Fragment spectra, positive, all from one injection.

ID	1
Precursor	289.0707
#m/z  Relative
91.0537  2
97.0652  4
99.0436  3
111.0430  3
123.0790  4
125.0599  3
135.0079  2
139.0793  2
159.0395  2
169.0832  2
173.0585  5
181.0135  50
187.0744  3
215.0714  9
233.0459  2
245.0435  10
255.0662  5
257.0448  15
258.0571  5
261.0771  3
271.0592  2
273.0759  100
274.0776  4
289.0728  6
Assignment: Ion formula probably C15H13O6+. tR 197 s.

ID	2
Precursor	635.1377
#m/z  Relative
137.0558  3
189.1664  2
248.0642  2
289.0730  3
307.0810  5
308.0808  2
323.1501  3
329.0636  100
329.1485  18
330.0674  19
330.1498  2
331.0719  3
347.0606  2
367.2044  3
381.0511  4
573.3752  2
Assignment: Ion formula probably C30H28NaO14+. Another ion of the same compound would help confirm this. Estimated probability 0.80. tR 199 s.
Peak assignments: m/z 307.0810 C15H15O7+; m/z 329.1485 C21H22NaO2+

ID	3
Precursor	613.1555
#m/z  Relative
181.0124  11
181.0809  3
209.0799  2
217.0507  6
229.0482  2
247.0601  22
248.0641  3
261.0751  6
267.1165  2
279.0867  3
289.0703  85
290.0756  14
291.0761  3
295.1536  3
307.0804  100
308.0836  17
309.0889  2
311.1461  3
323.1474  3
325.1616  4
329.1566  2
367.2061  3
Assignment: Ion formula probably C30H29O14+. Estimated probability 0.81. tR 199 s.
Peak assignments: m/z 181.0124 C8H5O5+; m/z 247.0601 C13H11O5+; m/z 261.0751 C14H13O5+; m/z 289.0703 C15H13O6+; m/z 307.0804 C15H15O7+

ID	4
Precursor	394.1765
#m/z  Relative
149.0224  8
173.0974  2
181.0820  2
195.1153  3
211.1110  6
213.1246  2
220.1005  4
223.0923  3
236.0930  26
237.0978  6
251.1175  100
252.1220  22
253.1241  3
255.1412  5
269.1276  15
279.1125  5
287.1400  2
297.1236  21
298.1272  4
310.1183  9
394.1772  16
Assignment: [M+H]+ of C22H23N3O4; best candidate, uncertain: Fumindoline B, COc1ccc2c(c1)[nH]c1c(C=C(C)C)nc(C(=O)N3CCCC3C(=O)O)cc12. Likely class: Harmala alkaloids. Estimated probability 0.62. tR 204 s.
Peak assignments: m/z 149.0224 C8H5O3+; m/z 211.1110 C15H15O+; m/z 236.0930 C15H12N2O+•; m/z 251.1175 C16H15N2O+; m/z 269.1276 C16H17N2O2+; m/z 279.1125 C17H15N2O2+; m/z 297.1236 C17H17N2O3+ (C5H7NO lost); m/z 310.1183 C17H16N3O3+ (C5H8O lost); m/z 394.1772 precursor
Structure candidates for C22H23N3O4 [M+H]+, most likely first: Fumindoline B, COc1ccc2c(c1)[nH]c1c(C=C(C)C)nc(C(=O)N3CCCC3C(=O)O)cc12 0.62; other 0.38

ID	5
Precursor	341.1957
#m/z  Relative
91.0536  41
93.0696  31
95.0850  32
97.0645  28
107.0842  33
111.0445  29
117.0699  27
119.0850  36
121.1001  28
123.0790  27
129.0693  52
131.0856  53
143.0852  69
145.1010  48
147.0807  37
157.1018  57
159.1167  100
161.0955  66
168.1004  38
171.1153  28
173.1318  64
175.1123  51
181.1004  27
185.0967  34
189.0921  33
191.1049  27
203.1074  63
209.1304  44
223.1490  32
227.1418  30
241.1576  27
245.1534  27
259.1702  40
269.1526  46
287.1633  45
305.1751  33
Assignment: Ion C18H29O6+, likely [M+H]+ of C18H28O6; structure open. Estimated probability 0.84. tR 212 s.
Peak assignments: m/z 91.0536 C7H7+; m/z 93.0696 C7H9+; m/z 95.0850 C7H11+; m/z 97.0645 C6H9O+; m/z 107.0842 C8H11+; m/z 111.0445 C6H7O2+; m/z 117.0699 C9H9+; m/z 119.0850 C9H11+; m/z 121.1001 C9H13+; m/z 129.0693 C10H9+; m/z 131.0856 C10H11+; m/z 143.0852 C11H11+; m/z 145.1010 C11H13+; m/z 147.0807 C10H11O+; m/z 157.1018 C12H13+; m/z 159.1167 C12H15+; m/z 161.0955 C11H13O+; m/z 171.1153 C13H15+; m/z 173.1318 C13H17+; m/z 175.1123 C12H15O+; m/z 181.1004 C14H13+; m/z 185.0967 C13H13O+; m/z 191.1049 C12H15O2+; m/z 209.1304 C16H17+; m/z 223.1490 C17H19+; m/z 227.1418 C16H19O+; m/z 241.1576 C17H21O+; m/z 245.1534 C16H21O2+ (C2H8O4 lost); m/z 259.1702 C17H23O2+ (CH6O4 lost); m/z 269.1526 C18H21O2+ (H8O4 lost); m/z 287.1633 C18H23O3+ (3 H2O lost); m/z 305.1751 C18H25O4+ (2 H2O lost)

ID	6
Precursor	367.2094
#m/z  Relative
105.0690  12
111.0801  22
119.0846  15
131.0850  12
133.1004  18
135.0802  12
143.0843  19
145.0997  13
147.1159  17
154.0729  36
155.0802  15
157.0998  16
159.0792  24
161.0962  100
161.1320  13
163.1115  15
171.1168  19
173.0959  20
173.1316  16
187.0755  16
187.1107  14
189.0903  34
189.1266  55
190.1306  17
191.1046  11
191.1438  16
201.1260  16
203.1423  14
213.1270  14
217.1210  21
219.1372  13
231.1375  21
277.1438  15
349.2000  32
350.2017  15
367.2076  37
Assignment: Ion formula probably C18H32NaO6+. The call may need more than this one scan. Estimated probability 0.72. tR 214 s.
Peak assignments: m/z 105.0690 C8H9+; m/z 111.0801 C7H11O+; m/z 119.0846 C9H11+; m/z 131.0850 C10H11+; m/z 133.1004 C10H13+; m/z 135.0802 C9H11O+; m/z 143.0843 C11H11+; m/z 145.0997 C11H13+; m/z 147.1159 C11H15+; m/z 157.0998 C12H13+; m/z 159.0792 C11H11O+; m/z 161.0962 C11H13O+; m/z 161.1320 C12H17+; m/z 163.1115 C11H15O+; m/z 171.1168 C13H15+; m/z 173.0959 C12H13O+; m/z 173.1316 C13H17+; m/z 187.0755 C12H11O2+; m/z 187.1107 C13H15O+; m/z 189.0903 C12H13O2+; m/z 189.1266 C13H17O+; m/z 191.1438 C13H19O+; m/z 201.1260 C14H17O+; m/z 213.1270 C15H17O+; m/z 231.1375 C15H19O2+; m/z 349.2000 C18H30NaO5+ (H2O lost); m/z 367.2076 precursor

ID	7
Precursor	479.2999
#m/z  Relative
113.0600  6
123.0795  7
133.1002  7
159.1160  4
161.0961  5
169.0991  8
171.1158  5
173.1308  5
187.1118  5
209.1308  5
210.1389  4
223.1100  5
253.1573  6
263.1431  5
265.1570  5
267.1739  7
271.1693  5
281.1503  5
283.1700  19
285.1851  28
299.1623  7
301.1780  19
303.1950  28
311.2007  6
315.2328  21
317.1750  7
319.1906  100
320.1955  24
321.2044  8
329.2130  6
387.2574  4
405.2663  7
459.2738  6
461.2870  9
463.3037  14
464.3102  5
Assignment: Ion formula probably C27H43O7+. Likely class: Steroids and steroid derivatives. Estimated probability 0.80. tR 217 s.
Peak assignments: m/z 113.0600 C6H9O2+; m/z 133.1002 C10H13+; m/z 159.1160 C12H15+; m/z 161.0961 C11H13O+; m/z 171.1158 C13H15+; m/z 173.1308 C13H17+; m/z 187.1118 C13H15O+; m/z 209.1308 C16H17+; m/z 223.1100 C16H15O+; m/z 253.1573 C18H21O+; m/z 263.1431 C19H19O+; m/z 271.1693 C18H23O2+; m/z 285.1851 C19H25O2+; m/z 301.1780 C19H25O3+; m/z 303.1950 C19H27O3+; m/z 315.2328 C21H31O2+; m/z 317.1750 C19H25O4+; m/z 319.1906 C19H27O4+; m/z 321.2044 C19H29O4+; m/z 461.2870 C27H41O6+ (H2O lost)

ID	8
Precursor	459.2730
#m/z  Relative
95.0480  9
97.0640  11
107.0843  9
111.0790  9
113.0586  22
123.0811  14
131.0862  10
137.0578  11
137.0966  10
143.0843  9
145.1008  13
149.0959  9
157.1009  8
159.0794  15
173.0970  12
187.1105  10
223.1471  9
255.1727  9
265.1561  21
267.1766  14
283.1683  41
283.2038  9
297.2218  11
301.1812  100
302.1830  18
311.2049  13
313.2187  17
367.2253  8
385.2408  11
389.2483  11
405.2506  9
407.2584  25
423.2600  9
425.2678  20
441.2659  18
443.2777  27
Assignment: Ion formula probably C27H39O6+. tR 222 s.

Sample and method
Species: Sarocladium implicatum
Mass spectrometer: impact HD
Preparation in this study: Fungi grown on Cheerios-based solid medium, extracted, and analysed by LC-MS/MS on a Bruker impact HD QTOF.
Study design: Diverse fungal isolates were grown on a Cheerios-based medium and their extracts profiled by LC-MS/MS for GNPS molecular networking. Runs include fungal samples, medium controls, blanks and pooled QC.
Medium: Cheerios-based medium
Material: fungal culture extract
Project: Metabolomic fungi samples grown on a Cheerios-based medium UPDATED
